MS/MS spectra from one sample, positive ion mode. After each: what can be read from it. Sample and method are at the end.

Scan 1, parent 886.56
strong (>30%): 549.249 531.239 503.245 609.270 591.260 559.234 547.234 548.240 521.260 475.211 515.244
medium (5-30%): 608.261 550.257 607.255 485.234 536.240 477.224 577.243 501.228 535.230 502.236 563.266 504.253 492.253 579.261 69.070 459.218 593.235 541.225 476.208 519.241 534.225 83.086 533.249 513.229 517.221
By mass alone: 83.086 C6H11+, 69.070 C5H9+. Formula: undetermined. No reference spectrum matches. RT 617 s.

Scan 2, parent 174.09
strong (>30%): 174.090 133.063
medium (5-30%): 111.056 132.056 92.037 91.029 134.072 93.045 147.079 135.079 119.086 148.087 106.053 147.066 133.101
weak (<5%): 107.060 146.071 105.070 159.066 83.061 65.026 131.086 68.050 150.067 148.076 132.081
By mass alone: 132.056 C7H6N3+, 119.086 C9H11+. Formula: undetermined. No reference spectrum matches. RT 618 s.

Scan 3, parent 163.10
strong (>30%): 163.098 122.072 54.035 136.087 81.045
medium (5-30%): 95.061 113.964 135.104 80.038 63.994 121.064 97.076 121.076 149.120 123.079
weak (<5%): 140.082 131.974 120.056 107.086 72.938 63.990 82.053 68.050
By mass alone: 121.076 C7H9N2+, 95.061 C5H7N2+, 81.045 C4H5N2+, 54.035 C3H4N+. Formula: undetermined. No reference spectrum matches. RT 619 s.

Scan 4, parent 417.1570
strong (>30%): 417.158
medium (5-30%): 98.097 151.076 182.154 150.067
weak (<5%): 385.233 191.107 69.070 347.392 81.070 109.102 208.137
By mass alone: 109.102 C8H13+, 98.097 C6H12N+, 81.070 C6H9+, 69.070 C5H9+. Formula: undetermined. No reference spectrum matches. RT 619 s.

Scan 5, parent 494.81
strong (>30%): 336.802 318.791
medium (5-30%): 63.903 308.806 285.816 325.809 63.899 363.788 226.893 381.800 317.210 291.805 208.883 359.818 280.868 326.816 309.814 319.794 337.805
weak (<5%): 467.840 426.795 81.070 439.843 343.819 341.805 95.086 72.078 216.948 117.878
Reads as inorganic or metal-containing ion. (p = 0.80). RT 620 s.

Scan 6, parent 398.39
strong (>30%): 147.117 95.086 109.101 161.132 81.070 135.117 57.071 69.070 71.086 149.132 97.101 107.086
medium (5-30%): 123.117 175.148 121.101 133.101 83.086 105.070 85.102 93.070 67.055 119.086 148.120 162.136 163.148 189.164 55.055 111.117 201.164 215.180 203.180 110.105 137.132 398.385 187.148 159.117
By mass alone: 163.148 C12H19+, 137.132 C10H17+, 119.086 C9H11+, 111.117 C8H15+, 109.101 C8H13+, 107.086 C8H11+, 105.070 C8H9+, 97.101 C7H13+, 95.086 C7H11+, 93.070 C7H9+, 85.102 C6H13+, 83.086 C6H11+, 81.070 C6H9+, 71.086 C5H11+, 69.070 C5H9+, 67.055 C5H7+, 57.071 C4H9+, 55.055 C4H7+. Formula: undetermined. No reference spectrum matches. RT 620 s.

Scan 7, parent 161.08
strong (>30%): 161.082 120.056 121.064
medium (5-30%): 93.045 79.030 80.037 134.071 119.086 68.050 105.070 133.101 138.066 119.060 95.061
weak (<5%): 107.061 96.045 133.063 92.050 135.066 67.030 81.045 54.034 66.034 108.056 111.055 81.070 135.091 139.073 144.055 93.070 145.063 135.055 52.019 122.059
By mass alone: 107.061 C6H7N2+, 96.045 C5H6NO+, 95.061 C5H7N2+, 93.045 C5H5N2+, 92.050 C6H6N+, 79.030 C4H3N2+, 68.050 C4H6N+. Formula: undetermined. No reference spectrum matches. RT 621 s.

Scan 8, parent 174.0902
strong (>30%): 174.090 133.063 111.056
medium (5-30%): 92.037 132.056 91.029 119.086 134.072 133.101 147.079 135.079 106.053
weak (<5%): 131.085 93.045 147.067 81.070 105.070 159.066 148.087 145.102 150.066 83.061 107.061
By mass alone: 132.056 C7H6N3+, 131.085 C10H11+, 119.086 C9H11+. Formula: undetermined. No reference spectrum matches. RT 622 s.

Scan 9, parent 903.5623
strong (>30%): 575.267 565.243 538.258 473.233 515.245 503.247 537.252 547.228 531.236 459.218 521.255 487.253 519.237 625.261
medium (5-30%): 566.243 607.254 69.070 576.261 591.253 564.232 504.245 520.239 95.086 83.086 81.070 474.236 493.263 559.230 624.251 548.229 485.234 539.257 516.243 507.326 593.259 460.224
By mass alone: 95.086 C7H11+, 83.086 C6H11+, 81.070 C6H9+, 69.070 C5H9+. Formula: undetermined. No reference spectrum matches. RT 622 s.

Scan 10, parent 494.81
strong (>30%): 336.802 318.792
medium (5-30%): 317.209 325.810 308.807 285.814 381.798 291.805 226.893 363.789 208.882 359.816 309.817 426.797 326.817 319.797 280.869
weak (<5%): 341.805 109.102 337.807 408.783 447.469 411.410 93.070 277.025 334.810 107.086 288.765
Reads as inorganic or metal-containing ion. (p = 0.80). RT 623 s.

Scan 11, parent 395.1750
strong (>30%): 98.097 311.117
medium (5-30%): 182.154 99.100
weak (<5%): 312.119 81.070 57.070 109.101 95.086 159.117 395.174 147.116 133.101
By mass alone: 98.097 C6H12N+. Formula: undetermined. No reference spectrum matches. RT 624 s.

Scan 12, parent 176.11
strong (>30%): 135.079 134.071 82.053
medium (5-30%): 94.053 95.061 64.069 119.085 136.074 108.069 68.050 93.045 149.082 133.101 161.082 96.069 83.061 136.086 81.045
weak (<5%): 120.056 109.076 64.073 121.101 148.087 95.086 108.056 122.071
Formula: undetermined. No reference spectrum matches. RT 625 s.

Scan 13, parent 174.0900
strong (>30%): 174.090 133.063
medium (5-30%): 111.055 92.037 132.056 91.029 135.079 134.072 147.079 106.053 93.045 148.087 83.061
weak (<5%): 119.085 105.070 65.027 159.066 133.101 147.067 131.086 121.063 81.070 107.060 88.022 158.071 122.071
By mass alone: 132.056 C7H6N3+, 119.085 C9H11+, 105.070 C8H9+. Formula: undetermined. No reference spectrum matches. RT 626 s.

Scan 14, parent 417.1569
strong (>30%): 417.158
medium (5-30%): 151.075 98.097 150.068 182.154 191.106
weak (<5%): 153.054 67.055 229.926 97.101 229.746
By mass alone: 98.097 C6H12N+, 97.101 C7H13+, 67.055 C5H7+. Formula: undetermined. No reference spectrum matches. RT 626 s.

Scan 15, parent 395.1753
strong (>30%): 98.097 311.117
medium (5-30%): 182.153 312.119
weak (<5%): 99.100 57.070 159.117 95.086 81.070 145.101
By mass alone: 98.097 C6H12N+. Formula: undetermined. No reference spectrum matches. RT 627 s.

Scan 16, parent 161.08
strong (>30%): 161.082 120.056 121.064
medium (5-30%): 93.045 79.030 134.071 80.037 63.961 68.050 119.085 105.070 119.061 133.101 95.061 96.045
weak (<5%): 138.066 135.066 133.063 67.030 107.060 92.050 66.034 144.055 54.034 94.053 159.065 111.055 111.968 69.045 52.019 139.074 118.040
By mass alone: 96.045 C5H6NO+, 95.061 C5H7N2+, 93.045 C5H5N2+, 79.030 C4H3N2+, 68.050 C4H6N+. Formula: undetermined. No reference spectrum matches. RT 628 s.

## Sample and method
Organism or sample type: Euphorbiaceae
Mass spectrometer: Q-Exactive Plus
Preparation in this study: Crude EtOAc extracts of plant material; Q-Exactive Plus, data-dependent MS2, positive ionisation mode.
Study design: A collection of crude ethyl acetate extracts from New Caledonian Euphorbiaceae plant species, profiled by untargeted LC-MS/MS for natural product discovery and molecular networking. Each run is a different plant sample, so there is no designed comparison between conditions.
Setting: New Caledonia
Extract: ethyl acetate
Material: plant crude extract
Method: Q-Exactive Plus, ddMS2, positive mode
Dataset: New Caledonian Euphorbiaceae part1
Repository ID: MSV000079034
